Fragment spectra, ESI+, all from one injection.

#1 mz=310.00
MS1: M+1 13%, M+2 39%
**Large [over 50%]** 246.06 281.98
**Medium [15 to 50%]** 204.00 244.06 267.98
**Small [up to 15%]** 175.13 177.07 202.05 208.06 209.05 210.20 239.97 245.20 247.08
Reads as inorganic or metal-containing ion. This scan alone may not settle the call. Confidence 0.78. It comes off at 0.9 min. Collision energy 35.

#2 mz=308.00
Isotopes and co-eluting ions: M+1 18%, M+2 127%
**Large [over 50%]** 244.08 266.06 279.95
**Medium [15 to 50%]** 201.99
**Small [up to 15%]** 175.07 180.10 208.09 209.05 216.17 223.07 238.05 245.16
Reads as inorganic or metal-containing ion. This scan alone may not settle the call. Confidence 0.78. It comes off at 1.1 min. Collision energy 35.

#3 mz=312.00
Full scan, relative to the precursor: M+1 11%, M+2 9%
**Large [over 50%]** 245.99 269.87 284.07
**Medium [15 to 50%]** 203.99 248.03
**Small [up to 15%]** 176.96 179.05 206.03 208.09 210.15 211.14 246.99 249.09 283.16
Reads as inorganic or metal-containing ion. This scan alone may not settle the call. Confidence 0.78. It comes off at 0.8 min. Collision energy 35.

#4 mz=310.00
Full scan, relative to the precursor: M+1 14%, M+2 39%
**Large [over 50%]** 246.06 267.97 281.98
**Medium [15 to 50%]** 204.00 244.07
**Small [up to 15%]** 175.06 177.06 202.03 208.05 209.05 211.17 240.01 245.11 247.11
Reads as inorganic or metal-containing ion. This scan alone may not settle the call. Confidence 0.78. It comes off at 0.8 min. Collision energy 35.

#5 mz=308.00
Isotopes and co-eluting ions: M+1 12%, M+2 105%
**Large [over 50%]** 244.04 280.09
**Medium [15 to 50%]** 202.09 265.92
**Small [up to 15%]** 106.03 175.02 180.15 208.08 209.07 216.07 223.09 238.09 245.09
Reads as inorganic or metal-containing ion. This scan alone may not settle the call. Confidence 0.78. It comes off at 0.9 min. Collision energy 35.

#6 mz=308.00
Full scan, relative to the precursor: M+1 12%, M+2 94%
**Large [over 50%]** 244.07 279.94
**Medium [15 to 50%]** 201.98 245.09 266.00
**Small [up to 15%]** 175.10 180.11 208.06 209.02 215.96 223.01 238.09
Reads as inorganic or metal-containing ion. This scan alone may not settle the call. Confidence 0.78. It comes off at 1.0 min. Collision energy 35.

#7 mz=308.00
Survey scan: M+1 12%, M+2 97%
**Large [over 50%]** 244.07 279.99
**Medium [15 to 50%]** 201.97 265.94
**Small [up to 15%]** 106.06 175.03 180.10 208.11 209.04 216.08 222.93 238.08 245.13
Reads as inorganic or metal-containing ion. This scan alone may not settle the call. Confidence 0.78. It comes off at 1.1 min. Collision energy 35.

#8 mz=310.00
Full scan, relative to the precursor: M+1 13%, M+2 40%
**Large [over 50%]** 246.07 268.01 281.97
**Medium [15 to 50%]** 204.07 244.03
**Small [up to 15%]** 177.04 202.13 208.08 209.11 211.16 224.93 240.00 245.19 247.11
Reads as inorganic or metal-containing ion. This scan alone may not settle the call. Confidence 0.78. It comes off at 0.9 min. Collision energy 35.

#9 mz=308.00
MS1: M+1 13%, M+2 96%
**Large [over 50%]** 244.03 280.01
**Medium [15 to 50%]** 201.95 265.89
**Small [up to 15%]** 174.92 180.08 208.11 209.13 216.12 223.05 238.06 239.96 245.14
Reads as inorganic or metal-containing ion. This scan alone may not settle the call. Confidence 0.78. It comes off at 0.9 min. Collision energy 35.

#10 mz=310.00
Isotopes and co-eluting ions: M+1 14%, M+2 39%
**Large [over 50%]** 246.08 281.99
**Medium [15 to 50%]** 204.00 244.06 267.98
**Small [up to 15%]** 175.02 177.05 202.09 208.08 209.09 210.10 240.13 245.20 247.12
Reads as inorganic or metal-containing ion. This scan alone may not settle the call. Confidence 0.78. It comes off at 0.9 min. Collision energy 35.

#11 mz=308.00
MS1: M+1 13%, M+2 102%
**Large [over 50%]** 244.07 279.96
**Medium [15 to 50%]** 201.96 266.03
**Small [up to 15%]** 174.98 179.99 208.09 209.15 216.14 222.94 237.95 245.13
Reads as inorganic or metal-containing ion. This scan alone may not settle the call. Confidence 0.78. It comes off at 0.8 min. Collision energy 35.

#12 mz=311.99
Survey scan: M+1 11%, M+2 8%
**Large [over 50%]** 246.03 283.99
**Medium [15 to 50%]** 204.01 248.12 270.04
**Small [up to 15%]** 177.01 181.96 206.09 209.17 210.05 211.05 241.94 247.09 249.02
Reads as inorganic or metal-containing ion. This scan alone may not settle the call. Confidence 0.78. It comes off at 0.8 min. Collision energy 35.

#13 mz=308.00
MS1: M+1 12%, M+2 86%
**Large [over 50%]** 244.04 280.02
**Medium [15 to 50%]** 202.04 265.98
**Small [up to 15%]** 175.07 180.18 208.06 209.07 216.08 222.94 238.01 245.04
Reads as inorganic or metal-containing ion. This scan alone may not settle the call. Confidence 0.78. It comes off at 0.8 min. Collision energy 35.

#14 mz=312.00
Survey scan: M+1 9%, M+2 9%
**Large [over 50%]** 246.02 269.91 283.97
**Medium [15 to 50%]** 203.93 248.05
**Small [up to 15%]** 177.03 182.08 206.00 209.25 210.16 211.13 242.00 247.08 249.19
Reads as inorganic or metal-containing ion. This scan alone may not settle the call. Confidence 0.78. It comes off at 0.7 min. Collision energy 35.

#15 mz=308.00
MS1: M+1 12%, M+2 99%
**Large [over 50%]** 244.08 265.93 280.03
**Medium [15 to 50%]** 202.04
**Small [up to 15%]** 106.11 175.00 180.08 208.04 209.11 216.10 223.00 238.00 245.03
Reads as inorganic or metal-containing ion. This scan alone may not settle the call. Confidence 0.78. It comes off at 0.9 min. Collision energy 35.

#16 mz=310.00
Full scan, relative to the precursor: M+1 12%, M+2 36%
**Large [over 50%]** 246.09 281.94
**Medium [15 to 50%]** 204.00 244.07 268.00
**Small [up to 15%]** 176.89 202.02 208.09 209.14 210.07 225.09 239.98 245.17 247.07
Reads as inorganic or metal-containing ion. This scan alone may not settle the call. Confidence 0.78. It comes off at 0.9 min. Collision energy 35.

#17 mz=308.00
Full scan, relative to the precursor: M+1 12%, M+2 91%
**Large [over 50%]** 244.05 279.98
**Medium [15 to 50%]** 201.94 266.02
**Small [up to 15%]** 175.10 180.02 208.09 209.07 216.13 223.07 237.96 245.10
Reads as inorganic or metal-containing ion. This scan alone may not settle the call. Confidence 0.78. It comes off at 0.8 min. Collision energy 35.

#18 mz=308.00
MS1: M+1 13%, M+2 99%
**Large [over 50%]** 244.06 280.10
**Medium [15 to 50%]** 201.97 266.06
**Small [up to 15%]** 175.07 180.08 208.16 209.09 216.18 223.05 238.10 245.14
Reads as inorganic or metal-containing ion. This scan alone may not settle the call. Confidence 0.78. It comes off at 0.8 min. Collision energy 35.

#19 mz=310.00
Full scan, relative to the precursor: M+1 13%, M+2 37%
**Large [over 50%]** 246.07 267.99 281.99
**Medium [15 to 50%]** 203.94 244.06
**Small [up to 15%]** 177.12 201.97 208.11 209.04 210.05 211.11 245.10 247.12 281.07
Reads as inorganic or metal-containing ion. This scan alone may not settle the call. Confidence 0.78. It comes off at 0.8 min. Collision energy 35.

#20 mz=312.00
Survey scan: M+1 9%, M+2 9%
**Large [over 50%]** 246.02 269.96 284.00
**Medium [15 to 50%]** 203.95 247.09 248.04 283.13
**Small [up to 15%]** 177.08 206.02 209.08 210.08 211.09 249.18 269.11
Reads as inorganic or metal-containing ion. This scan alone may not settle the call. Confidence 0.78. It comes off at 0.7 min. Collision energy 35.

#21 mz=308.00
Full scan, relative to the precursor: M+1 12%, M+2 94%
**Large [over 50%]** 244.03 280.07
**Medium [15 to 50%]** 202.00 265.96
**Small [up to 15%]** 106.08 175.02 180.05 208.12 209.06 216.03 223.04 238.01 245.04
Reads as inorganic or metal-containing ion. This scan alone may not settle the call. Confidence 0.78. It comes off at 0.9 min. Collision energy 35.

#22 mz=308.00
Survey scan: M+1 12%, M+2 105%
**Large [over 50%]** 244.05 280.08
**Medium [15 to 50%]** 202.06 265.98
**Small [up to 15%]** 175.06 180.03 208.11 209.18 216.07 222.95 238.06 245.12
Reads as inorganic or metal-containing ion. This scan alone may not settle the call. Confidence 0.78. It comes off at 1.0 min. Collision energy 35.

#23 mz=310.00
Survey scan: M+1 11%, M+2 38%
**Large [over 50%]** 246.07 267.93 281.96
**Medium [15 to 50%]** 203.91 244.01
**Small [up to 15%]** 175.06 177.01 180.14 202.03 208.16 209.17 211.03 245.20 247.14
Reads as inorganic or metal-containing ion. This scan alone may not settle the call. Confidence 0.78. It comes off at 1.0 min. Collision energy 35.

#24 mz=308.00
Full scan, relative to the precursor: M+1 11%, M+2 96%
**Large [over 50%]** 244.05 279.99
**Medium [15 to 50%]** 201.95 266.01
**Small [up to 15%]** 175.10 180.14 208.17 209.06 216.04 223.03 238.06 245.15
Reads as inorganic or metal-containing ion. This scan alone may not settle the call. Confidence 0.78. It comes off at 1.0 min. Collision energy 35.

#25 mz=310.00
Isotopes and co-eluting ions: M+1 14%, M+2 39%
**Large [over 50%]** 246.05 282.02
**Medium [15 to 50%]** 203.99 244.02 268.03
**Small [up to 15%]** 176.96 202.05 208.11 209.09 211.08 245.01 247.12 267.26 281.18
Reads as inorganic or metal-containing ion. This scan alone may not settle the call. Confidence 0.78. It comes off at 0.7 min. Collision energy 35.

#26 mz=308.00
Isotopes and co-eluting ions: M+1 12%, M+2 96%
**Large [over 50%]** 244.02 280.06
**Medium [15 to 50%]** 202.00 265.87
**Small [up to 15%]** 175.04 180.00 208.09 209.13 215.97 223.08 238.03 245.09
Reads as inorganic or metal-containing ion. This scan alone may not settle the call. Confidence 0.78. It comes off at 0.7 min. Collision energy 35.

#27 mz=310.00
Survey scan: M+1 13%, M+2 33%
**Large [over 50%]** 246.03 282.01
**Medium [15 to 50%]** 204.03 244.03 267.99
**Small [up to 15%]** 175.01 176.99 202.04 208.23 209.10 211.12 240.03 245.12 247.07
Reads as inorganic or metal-containing ion. This scan alone may not settle the call. Confidence 0.78. It comes off at 1.0 min. Collision energy 35.

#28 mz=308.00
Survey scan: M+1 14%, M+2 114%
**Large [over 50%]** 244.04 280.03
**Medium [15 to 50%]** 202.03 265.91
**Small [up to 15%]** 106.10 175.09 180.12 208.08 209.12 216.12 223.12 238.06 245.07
Reads as inorganic or metal-containing ion. This scan alone may not settle the call. Confidence 0.78. It comes off at 1.0 min. Collision energy 35.

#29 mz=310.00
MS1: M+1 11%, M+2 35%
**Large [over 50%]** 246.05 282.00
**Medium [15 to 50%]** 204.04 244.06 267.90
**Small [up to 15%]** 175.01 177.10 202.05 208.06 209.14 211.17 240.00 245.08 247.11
Reads as inorganic or metal-containing ion. This scan alone may not settle the call. Confidence 0.78. It comes off at 1.0 min. Collision energy 35.

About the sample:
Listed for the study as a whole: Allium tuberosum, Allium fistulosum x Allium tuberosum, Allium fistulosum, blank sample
MS platform: LTQ-FT (Thermo Fisher Scientific)
Sample metadata: cultivar: Kinumidori; tissue: leaf; organism: Allium tuberosum
Project: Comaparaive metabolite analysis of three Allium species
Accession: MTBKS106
